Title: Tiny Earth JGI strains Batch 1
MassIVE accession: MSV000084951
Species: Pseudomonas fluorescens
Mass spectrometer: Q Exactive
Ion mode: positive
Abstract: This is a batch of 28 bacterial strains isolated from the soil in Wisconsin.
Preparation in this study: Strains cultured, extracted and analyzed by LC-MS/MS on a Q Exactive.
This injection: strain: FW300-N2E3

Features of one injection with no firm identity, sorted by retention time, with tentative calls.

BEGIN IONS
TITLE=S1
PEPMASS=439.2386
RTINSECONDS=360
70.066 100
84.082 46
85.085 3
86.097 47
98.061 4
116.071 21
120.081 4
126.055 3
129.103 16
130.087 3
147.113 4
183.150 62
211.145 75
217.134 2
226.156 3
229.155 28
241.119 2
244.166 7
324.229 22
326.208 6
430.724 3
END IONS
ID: By mass alone: 129.103 C6H13N2O+, 116.071 C5H10NO2+, 86.097 C5H12N+, 84.082 C5H10N+. No confident formula. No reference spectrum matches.

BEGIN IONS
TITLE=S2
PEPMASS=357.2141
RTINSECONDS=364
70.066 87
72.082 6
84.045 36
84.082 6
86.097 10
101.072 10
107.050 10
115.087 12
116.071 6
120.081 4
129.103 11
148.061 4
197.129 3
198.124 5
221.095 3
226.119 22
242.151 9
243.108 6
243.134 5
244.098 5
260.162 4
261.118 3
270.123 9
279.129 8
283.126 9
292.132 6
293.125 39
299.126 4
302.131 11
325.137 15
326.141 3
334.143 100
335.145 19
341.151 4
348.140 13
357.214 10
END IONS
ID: Ion formula probably C16H29N4O5+.

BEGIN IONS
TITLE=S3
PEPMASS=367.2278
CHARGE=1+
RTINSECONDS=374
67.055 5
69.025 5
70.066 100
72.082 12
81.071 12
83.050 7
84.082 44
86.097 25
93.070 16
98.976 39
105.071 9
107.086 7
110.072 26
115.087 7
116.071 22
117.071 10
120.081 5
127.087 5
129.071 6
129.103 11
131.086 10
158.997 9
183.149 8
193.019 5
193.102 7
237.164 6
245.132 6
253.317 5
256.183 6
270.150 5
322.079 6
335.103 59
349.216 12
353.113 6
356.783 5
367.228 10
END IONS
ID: By mass alone: 131.086 C10H11+, 129.103 C6H13N2O+, 129.071 C10H9+, 127.087 C6H11N2O+, 117.071 C9H9+, 116.071 C5H10NO2+, 115.087 C5H11N2O+, 110.072 C5H8N3+, 107.086 C8H11+, 105.071 C8H9+, 93.070 C7H9+, 86.097 C5H12N+, 84.082 C5H10N+. No confident formula. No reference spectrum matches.

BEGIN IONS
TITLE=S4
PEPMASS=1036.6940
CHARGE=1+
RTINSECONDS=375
72.081 6 C4H10N+
81.043 5
84.045 13 C4H6NO+
86.097 100 C5H12N+
93.994 5 C4NO2+
101.953 6
148.061 5 C5H10NO4+
199.181 12 C11H23N2O+
201.124 7 C9H17N2O3+
210.911 7
227.176 25 C12H23N2O2+
228.864 6
229.118 10
245.187 9 C12H25N2O3+
260.242 6
328.187 10
342.202 10
370.260 28 C20H36NO5+
393.970 7
405.062 6 C22H13O8+
441.272 7
473.205 6 C23H29N4O7+
483.344 9 C26H47N2O6+
593.631 8
596.679 6
685.450 33 C32H65N2O13+
769.973 7
786.682 7
790.621 6
834.163 6
840.176 7
889.587 7 C43H81N6O13+
891.995 7
963.664 6 C52H91N4O12+
1036.685 9 C53H94N7O13+ precursor
END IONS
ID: Likely formula C53H93N7O13 ([M+H]+, ion C53H94N7O13+). Class: Peptidomimetics. (p = 0.94).
Structure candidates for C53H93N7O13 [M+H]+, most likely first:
- Surfactin C, CC(C)CCCCCCCCCC1CC(O)=NC(CCC(=O)O)C(O)=NC(CC(C)C)C(O)=NC(CC(C)C)C(O)=NC(C(C)C)C(O)=NC(CC(=O)O)C(O)=NC(CC(C)C)C(O)=NC(CC(C)C)C(=O)O1 0.30
- CC(C)CCCCCCCCCCC1OC(=O)C(CC(C)C)NC(=O)C(CC(C)C)NC(=O)C(CC(=O)O)NC(=O)C(C(C)C)NC(=O)C(CC(C)C)NC(=O)C(CC(C)C)NC(=O)C(CCC(=O)O)NC1=O 0.10
- CCCCCCCCCCCCC1CC(=O)NC(CCC(=O)O)C(=O)NC(CC(C)C)C(=O)NC(CC(C)C)C(=O)NC(C(C)C)C(=O)NC(CC(=O)O)C(=O)NC(CC(C)C)C(=O)NC(CC(C)C)C(=O)O1 0.08
- CCC(C)CCCCCCCCC1CC(=O)NC(CCC(=O)O)C(=O)NC(CC(C)C)C(=O)NC(CC(C)C)C(=O)NC(C(C)C)C(=O)NC(CC(=O)O)C(=O)NC(CC(C)C)C(=O)NC(C(C)CC)C(=O)O1 0.04
- CCC(C)CCCCCCCCC1CC(O)=NC(CCC(=O)O)C(O)=NC(CC(C)C)C(O)=NC(CC(C)C)C(O)=NC(C(C)C)C(O)=NC(CC(=O)O)C(O)=NC(CC(C)C)C(O)=NC(CC(C)C)C(=O)O1 0.04
- something else 0.44

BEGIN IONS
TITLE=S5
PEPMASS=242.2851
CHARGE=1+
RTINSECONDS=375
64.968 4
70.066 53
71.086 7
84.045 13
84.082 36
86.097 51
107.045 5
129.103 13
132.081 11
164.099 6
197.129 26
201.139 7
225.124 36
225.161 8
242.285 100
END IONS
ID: Ion formula probably C16H36N+.

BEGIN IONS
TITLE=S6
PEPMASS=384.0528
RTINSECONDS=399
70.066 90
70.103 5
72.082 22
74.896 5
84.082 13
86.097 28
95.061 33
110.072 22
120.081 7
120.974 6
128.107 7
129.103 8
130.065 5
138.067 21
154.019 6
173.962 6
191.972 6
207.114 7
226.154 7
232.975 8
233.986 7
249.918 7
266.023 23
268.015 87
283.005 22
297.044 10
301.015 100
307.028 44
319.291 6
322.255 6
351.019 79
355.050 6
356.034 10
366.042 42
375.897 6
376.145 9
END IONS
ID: Mass differences fit H2O to 366.042. By mass alone: 138.067 C6H8N3O+, 130.065 C9H8N+, 129.103 C6H13N2O+, 128.107 C7H14NO+, 120.081 C8H10N+, 110.072 C5H8N3+, 95.061 C5H7N2+, 86.097 C5H12N+, 84.082 C5H10N+. No confident formula. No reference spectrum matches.

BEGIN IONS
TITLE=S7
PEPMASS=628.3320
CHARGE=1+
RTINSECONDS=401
70.066 100 C4H8N+
72.082 6 C4H10N+
81.918 4
84.082 5 C5H10N+
86.097 6 C5H12N+
93.860 4
112.040 4 C5H6NO2+
127.087 7 C6H11N2O+
129.103 5 C6H13N2O+
155.082 43 C7H11N2O2+
186.124 34 C8H16N3O2+
197.130 8 C10H17N2O2+
223.281 6
243.134 26 C11H19N2O4+
274.895 5
274.970 4
284.125 60 C12H18N3O5+
301.132 5
406.217 5 C12H32N5O10+
415.220 79 C18H31N4O7+
536.245 6
599.760 5
END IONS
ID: Likely formula C27H45N7O10 ([M+H]+, ion C27H46N7O10+). Class: Carboxylic acids and derivatives. (p = 0.90)

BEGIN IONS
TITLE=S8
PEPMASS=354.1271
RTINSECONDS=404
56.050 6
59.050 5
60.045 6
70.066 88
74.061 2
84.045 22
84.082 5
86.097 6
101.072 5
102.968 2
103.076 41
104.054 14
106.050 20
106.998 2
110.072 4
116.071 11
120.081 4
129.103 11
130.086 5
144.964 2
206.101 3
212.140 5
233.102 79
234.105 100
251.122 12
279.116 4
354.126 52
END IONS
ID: By mass alone: 129.103 C6H13N2O+, 116.071 C5H10NO2+, 106.050 C3H8NO3+, 103.076 C5H11O2+, 101.072 C4H9N2O+, 86.097 C5H12N+, 84.045 C4H6NO+. No confident formula. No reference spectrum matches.

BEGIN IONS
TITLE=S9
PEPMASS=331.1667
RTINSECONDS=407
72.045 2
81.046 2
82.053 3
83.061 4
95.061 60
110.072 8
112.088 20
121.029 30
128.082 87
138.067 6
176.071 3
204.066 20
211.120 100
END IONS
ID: By mass alone: 138.067 C6H8N3O+, 128.082 C5H10N3O+, 112.088 C5H10N3+, 110.072 C5H8N3+, 95.061 C5H7N2+. No confident formula. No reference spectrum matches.

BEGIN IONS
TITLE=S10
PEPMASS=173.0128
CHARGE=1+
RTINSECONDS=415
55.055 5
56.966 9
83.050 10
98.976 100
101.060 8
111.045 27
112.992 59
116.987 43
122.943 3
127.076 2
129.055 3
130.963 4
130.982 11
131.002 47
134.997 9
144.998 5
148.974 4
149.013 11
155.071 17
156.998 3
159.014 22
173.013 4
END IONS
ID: Likely calcium adduct ion: CaC5H9O4+. (p = 0.53)

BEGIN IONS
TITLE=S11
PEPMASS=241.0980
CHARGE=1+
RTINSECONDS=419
70.066 3
100.076 10
116.108 2
125.072 3
181.077 7 C12H9N2+
181.134 2
193.134 3
195.093 5 C13H11N2+
195.150 3
209.129 2
223.051 3
223.087 86 C14H11N2O+
223.145 5
241.098 100 C14H13N2O2+ precursor
END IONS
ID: Likely formula C14H12N2O2 ([M+H]+, ion C14H13N2O2+). (p = 0.79).
Structure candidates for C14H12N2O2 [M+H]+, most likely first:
- O=C(O)CCc1nccc2c1[nH]c1ccccc12 0.14
- something else 0.86

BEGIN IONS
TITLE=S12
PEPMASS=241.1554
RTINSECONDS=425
51.003 2
55.055 4 C4H7+
57.071 3
69.071 5 C5H9+
70.066 22 C4H8N+
81.071 4
84.082 11 C5H10N+
86.097 19 C5H12N+
98.061 6 C5H8NO+
98.976 4
100.076 66 C5H10NO+
105.071 5 C8H9+
110.061 4
112.076 5 C6H10NO+
113.072 6 C5H9N2O+
116.108 11 C6H14NO+
125.072 20 C6H9N2O+
128.071 5 C6H10NO2+
167.155 4
178.123 4
181.077 5
181.134 12 C10H17N2O+
193.134 12 C11H17N2O+
195.092 3
195.150 17 C11H19N2O+
209.129 22 C11H17N2O2+
211.145 3
213.160 3
223.051 13
223.087 100
223.144 22 C12H19N2O2+
241.155 86 C12H21N2O3+ precursor
END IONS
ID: Likely formula C12H20N2O3 ([M+H]+, ion C12H21N2O3+). Class: Carboxylic acids and derivatives. (p = 0.93).
Structure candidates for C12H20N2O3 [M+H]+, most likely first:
- Methylcordysinin A, COC1CCC2C(=O)NC(CC(C)C)C(=O)N12 0.21
- Gallaecimonamide B, COC12CCCN1C(=O)C(CC(C)C)NC2=O 0.14
- something else 0.65

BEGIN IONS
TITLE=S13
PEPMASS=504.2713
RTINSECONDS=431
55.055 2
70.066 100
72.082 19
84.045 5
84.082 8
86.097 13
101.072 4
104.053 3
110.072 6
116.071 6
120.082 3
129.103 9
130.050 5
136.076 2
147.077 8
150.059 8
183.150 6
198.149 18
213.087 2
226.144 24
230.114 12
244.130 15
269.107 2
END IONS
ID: By mass alone: 147.077 C5H11N2O3+, 129.103 C6H13N2O+, 116.071 C5H10NO2+, 110.072 C5H8N3+, 86.097 C5H12N+, 84.082 C5H10N+, 84.045 C4H6NO+. No confident formula. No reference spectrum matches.

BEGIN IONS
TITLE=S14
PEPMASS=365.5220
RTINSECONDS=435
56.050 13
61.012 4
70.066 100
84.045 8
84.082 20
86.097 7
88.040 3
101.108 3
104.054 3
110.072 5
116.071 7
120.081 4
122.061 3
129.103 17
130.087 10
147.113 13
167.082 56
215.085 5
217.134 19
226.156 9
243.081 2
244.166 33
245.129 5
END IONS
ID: By mass alone: 147.113 C6H15N2O2+, 130.087 C6H12NO2+, 129.103 C6H13N2O+, 116.071 C5H10NO2+, 110.072 C5H8N3+, 86.097 C5H12N+, 84.082 C5H10N+, 84.045 C4H6NO+. No confident formula. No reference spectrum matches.

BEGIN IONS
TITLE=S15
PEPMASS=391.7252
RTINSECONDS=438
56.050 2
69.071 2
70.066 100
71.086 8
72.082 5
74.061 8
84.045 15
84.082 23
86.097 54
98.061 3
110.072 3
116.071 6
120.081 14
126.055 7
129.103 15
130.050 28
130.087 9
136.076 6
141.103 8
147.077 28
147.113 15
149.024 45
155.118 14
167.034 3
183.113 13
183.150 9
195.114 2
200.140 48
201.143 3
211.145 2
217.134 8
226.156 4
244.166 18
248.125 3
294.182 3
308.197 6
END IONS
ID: By mass alone: 155.118 C8H15N2O+, 147.113 C6H15N2O2+, 147.077 C5H11N2O3+, 141.103 C7H13N2O+, 136.076 C8H10NO+, 130.087 C6H12NO2+, 130.050 C5H8NO3+, 129.103 C6H13N2O+, 126.055 C6H8NO2+, 120.081 C8H10N+, 116.071 C5H10NO2+, 86.097 C5H12N+, 84.045 C4H6NO+. No confident formula. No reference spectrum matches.

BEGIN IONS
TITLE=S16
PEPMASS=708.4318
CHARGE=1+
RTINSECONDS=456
60.076 3
65.904 3
70.066 73 C4H8N+
72.082 48 C4H10N+
82.941 3
109.917 3
116.071 18 C5H10NO2+
129.909 3
140.145 3
153.102 4
169.134 25 C9H17N2O+
171.114 6 C8H15N2O2+
171.884 3
197.129 31 C10H17N2O2+
199.108 17 C9H15N2O3+
199.145 5 C10H19N2O2+
213.124 100 C10H17N2O3+
236.140 7 C12H18N3O2+
237.087 4
280.166 12 C14H22N3O3+
296.197 7 C15H26N3O3+
298.177 40 C14H24N3O4+
369.249 5 C17H37O8+
371.692 4
379.234 4
395.264 6 C15H35N6O6+
397.246 35 C19H33N4O5+
428.213 4
445.908 3
447.978 4
478.304 6
496.313 27 C24H42N5O6+
507.002 3
534.072 3
END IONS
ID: [M+H]+ of C34H57N7O9; a weak lead is CC(C)C(NC(=O)C(NC(=O)C1CCCN1C(=O)C(N)C(C)O)C(C)C)C(=O)NC(C(=O)N1CCCC1C(=O)N1CCCC1C(=O)O)C(C)C or something close to it. Class: Polypeptides. (p = 0.53).
Structure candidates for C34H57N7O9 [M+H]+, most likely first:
- CC(C)C(NC(=O)C(NC(=O)C1CCCN1C(=O)C(N)C(C)O)C(C)C)C(=O)NC(C(=O)N1CCCC1C(=O)N1CCCC1C(=O)O)C(C)C 0.53
- something else 0.47
